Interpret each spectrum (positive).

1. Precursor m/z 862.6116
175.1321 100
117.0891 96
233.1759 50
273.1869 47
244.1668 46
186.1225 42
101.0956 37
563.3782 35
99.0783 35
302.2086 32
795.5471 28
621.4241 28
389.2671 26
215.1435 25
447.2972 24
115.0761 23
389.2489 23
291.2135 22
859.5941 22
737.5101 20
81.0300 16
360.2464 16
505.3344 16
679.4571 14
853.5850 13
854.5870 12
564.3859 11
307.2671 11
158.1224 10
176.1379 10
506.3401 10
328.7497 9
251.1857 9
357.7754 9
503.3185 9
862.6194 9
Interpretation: By mass alone: 101.0956 C6H13O+. Formula: undetermined. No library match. Retention 546 s.

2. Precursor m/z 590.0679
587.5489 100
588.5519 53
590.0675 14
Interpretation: Likely inorganic or metal-containing ion. (p = 0.80). Retention 548 s.

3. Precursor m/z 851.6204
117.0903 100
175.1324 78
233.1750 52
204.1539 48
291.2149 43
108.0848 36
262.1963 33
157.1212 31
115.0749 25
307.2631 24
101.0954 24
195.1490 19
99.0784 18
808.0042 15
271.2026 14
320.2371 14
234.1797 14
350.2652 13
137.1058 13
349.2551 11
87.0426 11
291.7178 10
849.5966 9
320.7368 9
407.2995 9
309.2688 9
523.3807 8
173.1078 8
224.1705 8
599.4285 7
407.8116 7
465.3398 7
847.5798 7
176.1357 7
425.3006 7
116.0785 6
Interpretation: By mass alone: 157.1212 C9H17O2+, 117.0903 C6H13O2+, 115.0749 C6H11O2+, 101.0954 C6H13O+. Formula: undetermined. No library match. Retention 549 s.

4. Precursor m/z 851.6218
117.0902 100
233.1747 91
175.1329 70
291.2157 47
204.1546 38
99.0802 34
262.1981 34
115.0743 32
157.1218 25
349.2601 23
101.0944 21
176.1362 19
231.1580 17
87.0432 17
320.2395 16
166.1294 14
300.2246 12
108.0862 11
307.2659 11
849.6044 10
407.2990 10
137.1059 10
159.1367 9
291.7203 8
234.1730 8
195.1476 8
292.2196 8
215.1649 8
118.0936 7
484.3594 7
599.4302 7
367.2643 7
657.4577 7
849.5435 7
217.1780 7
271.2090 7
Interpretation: By mass alone: 159.1367 C9H19O2+, 157.1218 C9H17O2+, 117.0902 C6H13O2+, 115.0743 C6H11O2+, 99.0802 C6H11O+, 87.0432 C4H7O2+. Formula: undetermined. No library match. Retention 549 s.

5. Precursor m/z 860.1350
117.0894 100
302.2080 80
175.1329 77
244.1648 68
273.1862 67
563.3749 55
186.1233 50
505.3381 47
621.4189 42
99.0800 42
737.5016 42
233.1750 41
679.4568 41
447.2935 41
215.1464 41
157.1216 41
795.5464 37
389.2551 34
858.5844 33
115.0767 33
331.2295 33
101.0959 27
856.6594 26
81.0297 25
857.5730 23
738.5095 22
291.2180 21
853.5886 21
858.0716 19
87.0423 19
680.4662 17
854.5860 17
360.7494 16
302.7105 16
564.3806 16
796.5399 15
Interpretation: By mass alone: 157.1216 C9H17O2+, 101.0959 C6H13O+, 99.0800 C6H11O+. Formula: undetermined. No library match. Retention 550 s.

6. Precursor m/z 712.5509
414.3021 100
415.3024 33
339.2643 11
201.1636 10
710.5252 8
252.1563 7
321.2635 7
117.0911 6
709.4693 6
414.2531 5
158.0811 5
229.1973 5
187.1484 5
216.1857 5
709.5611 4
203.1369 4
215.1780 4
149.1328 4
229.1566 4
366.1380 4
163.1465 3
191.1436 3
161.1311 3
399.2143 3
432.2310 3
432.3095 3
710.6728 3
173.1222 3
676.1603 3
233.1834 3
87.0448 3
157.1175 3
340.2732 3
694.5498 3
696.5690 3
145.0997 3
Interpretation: Composition C44H74NO6+; not identified further. This scan alone may not settle the call. Retention 550 s.

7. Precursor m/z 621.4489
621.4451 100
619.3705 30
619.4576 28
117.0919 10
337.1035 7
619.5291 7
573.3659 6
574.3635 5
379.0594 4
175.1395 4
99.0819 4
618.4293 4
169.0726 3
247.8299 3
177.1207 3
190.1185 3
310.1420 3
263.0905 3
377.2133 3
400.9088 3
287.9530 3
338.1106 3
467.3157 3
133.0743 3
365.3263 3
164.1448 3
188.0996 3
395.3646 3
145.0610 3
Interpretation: Best ion formula, uncertain: C38H62NaO5+. This ion alone may not settle the call. Retention 552 s.

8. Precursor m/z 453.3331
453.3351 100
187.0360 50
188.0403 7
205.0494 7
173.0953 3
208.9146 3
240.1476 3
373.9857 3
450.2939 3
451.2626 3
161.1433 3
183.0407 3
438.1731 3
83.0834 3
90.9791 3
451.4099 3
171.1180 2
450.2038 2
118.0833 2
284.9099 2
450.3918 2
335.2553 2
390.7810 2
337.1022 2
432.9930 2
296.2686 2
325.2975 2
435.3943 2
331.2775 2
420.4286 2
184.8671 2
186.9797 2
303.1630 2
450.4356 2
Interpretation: Formula candidates: C23H50O6P+ (score 0.09, explains 31%). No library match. Retention 553 s.

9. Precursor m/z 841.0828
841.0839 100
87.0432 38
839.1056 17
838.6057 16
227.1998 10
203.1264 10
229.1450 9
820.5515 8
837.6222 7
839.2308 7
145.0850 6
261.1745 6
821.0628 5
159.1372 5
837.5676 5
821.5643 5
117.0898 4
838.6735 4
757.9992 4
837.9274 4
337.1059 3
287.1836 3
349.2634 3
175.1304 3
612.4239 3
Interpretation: By mass alone: 159.1372 C9H19O2+, 145.0850 C7H13O3+, 87.0432 C4H7O2+. Formula: undetermined. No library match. Retention 554 s.

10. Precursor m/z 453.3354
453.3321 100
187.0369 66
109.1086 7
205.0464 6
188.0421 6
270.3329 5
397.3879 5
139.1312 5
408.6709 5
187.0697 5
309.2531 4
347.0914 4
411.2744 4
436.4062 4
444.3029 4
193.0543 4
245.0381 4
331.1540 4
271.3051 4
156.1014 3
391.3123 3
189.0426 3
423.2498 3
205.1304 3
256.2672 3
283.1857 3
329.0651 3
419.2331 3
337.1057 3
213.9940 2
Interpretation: Best ion formula, uncertain: C30H45O3+. This scan alone may not settle the call. Retention 554 s.

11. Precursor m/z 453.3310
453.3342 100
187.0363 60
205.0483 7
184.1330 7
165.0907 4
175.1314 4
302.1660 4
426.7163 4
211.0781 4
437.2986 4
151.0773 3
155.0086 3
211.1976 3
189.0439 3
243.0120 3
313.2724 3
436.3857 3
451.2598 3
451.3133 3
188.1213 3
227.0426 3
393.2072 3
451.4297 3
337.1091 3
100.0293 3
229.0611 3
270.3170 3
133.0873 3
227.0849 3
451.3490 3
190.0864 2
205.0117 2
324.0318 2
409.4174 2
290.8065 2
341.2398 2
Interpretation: By mass alone: 165.0907 C10H13O2+. Formula: undetermined. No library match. Retention 555 s.

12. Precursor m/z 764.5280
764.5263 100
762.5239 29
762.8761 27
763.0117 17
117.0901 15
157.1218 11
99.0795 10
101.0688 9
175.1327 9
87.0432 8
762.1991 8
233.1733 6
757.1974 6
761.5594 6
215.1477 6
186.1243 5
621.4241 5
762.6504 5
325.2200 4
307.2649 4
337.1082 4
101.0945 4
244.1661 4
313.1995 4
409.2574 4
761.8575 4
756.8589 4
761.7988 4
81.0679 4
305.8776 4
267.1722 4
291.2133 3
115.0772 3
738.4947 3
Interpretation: By mass alone: 157.1218 C9H17O2+, 117.0901 C6H13O2+, 99.0795 C6H11O+, 87.0432 C4H7O2+. Formula: undetermined. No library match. Retention 556 s.

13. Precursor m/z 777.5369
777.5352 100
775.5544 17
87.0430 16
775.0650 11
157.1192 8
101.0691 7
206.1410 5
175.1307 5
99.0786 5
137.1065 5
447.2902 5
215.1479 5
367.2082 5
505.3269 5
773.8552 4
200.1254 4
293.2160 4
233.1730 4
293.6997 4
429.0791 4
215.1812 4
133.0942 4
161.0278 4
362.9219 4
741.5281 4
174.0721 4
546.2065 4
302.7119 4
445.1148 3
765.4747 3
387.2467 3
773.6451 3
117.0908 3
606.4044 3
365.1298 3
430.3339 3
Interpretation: By mass alone: 137.1065 C8H13N2+, 117.0908 C6H13O2+. Formula: undetermined. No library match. Retention 556 s.

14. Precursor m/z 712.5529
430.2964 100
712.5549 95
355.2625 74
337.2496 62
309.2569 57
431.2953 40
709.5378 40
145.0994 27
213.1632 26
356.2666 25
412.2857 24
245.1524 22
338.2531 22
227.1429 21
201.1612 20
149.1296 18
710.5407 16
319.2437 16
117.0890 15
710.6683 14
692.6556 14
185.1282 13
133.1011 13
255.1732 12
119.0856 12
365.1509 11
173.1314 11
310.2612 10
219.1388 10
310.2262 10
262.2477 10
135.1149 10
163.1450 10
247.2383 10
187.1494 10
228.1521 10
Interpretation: By mass alone: 173.1314 C13H17+. Formula: undetermined. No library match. Retention 557 s.

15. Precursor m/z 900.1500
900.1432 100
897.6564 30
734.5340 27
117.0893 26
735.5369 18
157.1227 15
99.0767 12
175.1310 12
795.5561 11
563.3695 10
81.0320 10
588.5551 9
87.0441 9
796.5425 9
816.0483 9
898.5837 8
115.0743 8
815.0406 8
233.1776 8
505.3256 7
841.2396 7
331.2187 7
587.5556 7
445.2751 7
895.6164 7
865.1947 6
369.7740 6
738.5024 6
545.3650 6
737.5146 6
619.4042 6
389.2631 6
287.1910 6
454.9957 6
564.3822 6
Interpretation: By mass alone: 115.0743 C6H11O2+, 87.0441 C4H7O2+. Formula: undetermined. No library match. Retention 557 s.

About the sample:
Species: Homo sapiens
Mass spectrometer: maXis
Study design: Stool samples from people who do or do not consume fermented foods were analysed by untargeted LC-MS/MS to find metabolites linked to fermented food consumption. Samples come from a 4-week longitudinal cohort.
Material: feces
Dataset: Danone fermentation study
